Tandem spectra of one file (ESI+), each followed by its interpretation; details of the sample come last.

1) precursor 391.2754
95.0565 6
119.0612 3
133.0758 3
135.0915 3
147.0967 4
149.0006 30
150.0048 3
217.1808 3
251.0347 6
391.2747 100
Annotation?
Fragments with one fitting formula: 135.0915 C8H11N2+, 133.0758 C8H9N2+. Observed at 287 s.

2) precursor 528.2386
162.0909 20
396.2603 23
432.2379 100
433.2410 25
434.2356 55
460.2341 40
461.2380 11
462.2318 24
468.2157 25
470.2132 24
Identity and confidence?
Losses from the precursor: C2H4O2 to 468.2157. Observed at 292 s.

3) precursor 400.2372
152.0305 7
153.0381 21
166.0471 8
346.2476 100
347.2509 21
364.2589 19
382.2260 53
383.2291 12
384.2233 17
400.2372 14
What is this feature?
Losses from the precursor: H2O to 382.2260, HCl to 364.2589. Observed at 295 s.

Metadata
Organism or sample type: Moorena bouillonii
Instrument: impact HD
Sample metadata: extract: dichloromethane-methanol (2:1); shrimp association: shrimp; setting: Saipan; material: cyanobacterial biomass; latitude and longitude as deposited: 15.16 N, 145.70 E
Study: Moorena bouillonii extracts
